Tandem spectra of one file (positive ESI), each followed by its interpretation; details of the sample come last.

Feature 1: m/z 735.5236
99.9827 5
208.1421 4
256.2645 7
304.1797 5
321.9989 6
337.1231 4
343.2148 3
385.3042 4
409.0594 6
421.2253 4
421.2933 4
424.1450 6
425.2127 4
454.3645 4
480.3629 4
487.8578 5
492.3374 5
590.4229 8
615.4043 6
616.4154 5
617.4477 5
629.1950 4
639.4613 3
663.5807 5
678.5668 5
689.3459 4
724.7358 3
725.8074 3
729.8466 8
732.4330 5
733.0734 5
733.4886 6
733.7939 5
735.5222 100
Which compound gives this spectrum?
Tentative composition C37H76NaO12+. This ion alone may not settle the call. Observed at 309 s.

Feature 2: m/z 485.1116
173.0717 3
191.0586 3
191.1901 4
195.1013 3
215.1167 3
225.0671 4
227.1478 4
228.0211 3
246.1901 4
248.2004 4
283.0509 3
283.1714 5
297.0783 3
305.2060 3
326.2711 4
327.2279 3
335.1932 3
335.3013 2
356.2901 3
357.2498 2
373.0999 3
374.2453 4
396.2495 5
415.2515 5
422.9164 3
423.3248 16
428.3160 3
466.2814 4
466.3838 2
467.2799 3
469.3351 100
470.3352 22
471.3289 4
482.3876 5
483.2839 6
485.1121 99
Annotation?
Tentative composition C23H21F3N2NaO3S+. This ion alone may not settle the call. Much of the strong signal is not assigned to this ion. Observed at 305 s.

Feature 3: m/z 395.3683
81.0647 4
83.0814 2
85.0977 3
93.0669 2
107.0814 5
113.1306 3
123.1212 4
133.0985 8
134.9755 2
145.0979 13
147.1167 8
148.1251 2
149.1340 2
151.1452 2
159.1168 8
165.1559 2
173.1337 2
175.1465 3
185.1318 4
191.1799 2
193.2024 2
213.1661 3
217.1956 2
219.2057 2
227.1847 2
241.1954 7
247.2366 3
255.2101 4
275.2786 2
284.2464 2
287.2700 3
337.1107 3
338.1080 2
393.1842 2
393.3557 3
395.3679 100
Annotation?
Tentative composition C29H47+. This scan alone may not settle the call. Observed at 310 s.

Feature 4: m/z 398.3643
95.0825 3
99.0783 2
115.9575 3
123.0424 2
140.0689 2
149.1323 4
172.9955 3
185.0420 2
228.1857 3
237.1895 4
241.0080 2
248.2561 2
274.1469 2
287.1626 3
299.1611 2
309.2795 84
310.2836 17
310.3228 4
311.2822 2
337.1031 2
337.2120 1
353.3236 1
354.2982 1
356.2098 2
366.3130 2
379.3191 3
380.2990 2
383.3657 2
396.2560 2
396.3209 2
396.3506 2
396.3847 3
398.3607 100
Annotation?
Tentative composition C24H48NO3+. This scan alone may not settle the call. Observed at 315 s.

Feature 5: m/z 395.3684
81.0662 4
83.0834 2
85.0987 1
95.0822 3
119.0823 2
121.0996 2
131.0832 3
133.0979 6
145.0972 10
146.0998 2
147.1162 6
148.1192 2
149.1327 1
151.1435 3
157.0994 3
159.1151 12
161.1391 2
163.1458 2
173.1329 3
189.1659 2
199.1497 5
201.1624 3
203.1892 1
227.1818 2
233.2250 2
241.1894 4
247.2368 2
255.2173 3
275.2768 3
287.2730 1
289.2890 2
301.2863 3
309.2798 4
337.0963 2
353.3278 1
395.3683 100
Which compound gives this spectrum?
Tentative composition C29H47+. This scan alone may not settle the call. Observed at 313 s.

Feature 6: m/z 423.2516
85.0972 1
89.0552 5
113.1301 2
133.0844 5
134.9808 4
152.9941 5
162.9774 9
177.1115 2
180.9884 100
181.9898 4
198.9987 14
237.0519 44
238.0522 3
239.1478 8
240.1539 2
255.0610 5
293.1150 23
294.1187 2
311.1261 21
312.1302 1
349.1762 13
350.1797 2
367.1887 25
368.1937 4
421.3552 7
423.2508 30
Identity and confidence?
Mass differences fit C4H8 to 367.1887. Fragments: 367.1887 C16H32O7P+, 237.0519 C8H14O6P+, 180.9884 C4H6O6P+. [M+H]+ of C20H39O7P, probably dibutyl 2-dibutoxyphosphorylbutanedioate, CCCCOC(=O)CC(C(=O)OCCCC)P(=O)(OCCCC)OCCCC. Observed at 296 s.
Possible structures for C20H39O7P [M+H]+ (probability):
  dibutyl 2-dibutoxyphosphorylbutanedioate, CCCCOC(=O)CC(C(=O)OCCCC)P(=O)(OCCCC)OCCCC 76%
  other 24%

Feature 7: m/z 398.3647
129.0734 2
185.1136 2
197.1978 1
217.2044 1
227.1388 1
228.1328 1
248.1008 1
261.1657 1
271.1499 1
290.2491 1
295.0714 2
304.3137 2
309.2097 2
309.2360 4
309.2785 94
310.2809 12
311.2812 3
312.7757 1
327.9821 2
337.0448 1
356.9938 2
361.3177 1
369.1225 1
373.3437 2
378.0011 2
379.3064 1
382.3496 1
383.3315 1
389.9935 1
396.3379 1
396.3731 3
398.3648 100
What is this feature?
Tentative composition C24H48NO3+. This scan alone may not settle the call. Observed at 317 s.

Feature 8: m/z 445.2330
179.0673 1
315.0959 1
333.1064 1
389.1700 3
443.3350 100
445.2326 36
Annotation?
The ion is C20H39NaO7P+. This ion alone may not settle the call. Much of the strong signal is not assigned to this ion. Observed at 298 s.

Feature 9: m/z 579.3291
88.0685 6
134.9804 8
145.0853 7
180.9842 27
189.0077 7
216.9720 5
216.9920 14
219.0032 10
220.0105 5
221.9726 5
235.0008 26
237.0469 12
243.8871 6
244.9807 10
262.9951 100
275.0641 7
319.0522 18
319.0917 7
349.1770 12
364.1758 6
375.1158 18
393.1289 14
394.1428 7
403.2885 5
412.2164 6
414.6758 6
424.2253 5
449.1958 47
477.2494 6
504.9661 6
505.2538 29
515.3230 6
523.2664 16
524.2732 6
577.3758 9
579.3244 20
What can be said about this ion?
Mass differences fit C4H8 to 523.2664. Tentative composition C28H52O10P+. This ion alone may not settle the call. Observed at 318 s.

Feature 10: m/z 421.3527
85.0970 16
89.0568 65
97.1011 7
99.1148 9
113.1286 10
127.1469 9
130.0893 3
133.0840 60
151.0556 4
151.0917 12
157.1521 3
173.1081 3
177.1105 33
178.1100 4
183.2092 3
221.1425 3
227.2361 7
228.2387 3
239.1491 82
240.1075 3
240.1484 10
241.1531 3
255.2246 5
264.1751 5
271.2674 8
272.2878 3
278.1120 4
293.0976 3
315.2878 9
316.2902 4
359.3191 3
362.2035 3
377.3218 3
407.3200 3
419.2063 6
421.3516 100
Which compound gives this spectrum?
Ion C23H49O6+, likely [M+H]+ of C23H48O6; structure open. This scan alone may not settle the call. Observed at 294 s.
Possible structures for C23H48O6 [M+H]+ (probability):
  2-[2-[2-[2-(2-tridecoxyethoxy)ethoxy]ethoxy]ethoxy]ethanol, CCCCCCCCCCCCCOCCOCCOCCOCCOCCO 32%
  CCCCCCCC(CCCCC)OCCOCCOCCOCCOCCO 4%
  CCCCCCCCC(CCCC)OCCOCCOCCOCCOCCO 4%
  other 60%

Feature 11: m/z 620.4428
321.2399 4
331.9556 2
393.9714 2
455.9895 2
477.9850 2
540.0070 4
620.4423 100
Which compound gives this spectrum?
Tentative composition C32H62NO10+. This spectrum alone may not be enough to confirm it. Observed at 293 s.

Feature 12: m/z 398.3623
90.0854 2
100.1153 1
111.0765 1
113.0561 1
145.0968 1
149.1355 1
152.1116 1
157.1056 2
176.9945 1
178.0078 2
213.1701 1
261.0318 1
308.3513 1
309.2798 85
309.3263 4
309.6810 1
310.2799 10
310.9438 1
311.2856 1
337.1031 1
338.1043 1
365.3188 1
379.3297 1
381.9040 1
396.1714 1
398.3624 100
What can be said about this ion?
Tentative composition C24H48NO3+. This scan alone may not settle the call. Observed at 316 s.

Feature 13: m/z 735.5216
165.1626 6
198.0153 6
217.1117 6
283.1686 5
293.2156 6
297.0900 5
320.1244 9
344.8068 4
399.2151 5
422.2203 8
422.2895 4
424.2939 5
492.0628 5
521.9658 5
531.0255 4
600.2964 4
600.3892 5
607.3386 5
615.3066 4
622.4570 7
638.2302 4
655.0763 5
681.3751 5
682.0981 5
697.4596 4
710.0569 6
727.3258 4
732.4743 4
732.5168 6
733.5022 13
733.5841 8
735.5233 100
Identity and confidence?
Tentative composition C37H76NaO12+. This ion alone may not settle the call. Observed at 307 s.

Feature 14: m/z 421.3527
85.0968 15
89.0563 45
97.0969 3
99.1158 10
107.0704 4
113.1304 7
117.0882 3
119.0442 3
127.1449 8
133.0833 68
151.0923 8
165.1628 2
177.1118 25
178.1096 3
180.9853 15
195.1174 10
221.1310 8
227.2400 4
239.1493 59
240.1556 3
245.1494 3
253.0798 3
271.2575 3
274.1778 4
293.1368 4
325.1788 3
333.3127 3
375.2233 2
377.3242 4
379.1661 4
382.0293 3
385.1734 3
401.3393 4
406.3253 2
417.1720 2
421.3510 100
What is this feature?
The ion is C23H49O6+. This scan alone may not settle the call. Observed at 295 s.

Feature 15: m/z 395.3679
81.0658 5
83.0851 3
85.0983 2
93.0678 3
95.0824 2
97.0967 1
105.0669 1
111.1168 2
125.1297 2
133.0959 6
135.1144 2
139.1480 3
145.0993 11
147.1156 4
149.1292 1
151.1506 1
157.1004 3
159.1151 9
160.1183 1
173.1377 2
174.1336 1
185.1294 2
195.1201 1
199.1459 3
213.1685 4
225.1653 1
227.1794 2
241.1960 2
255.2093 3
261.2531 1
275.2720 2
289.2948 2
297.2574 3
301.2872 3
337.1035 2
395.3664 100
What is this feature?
Tentative composition C29H47+. Observed at 309 s.
Possible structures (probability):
  Ikshusterol, CCC(CCC(C)C1CCC2C3C(O)C=C4CC(O)CCC4(C)C3CCC12C)C(C)C as [M+H-2H2O]+ 19%
  Stigmast-4-ene-3,6-diol, CCC(CCC(C)C1CCC2C3CC(O)C4=CC(O)CCC4(C)C3CCC12C)C(C)C as [M+H-2H2O]+ 4%
  CCC(CCC(C)C1CCC2C3C=CC4=CC=CCC4(C)C3CCC12C)C(C)C as [M+H]+ 4%
  other 73%

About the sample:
Organism or sample type: Homo sapiens
MS platform: maXis
Clinical group: healthy
Material: feces
Title: DrugMetabolism
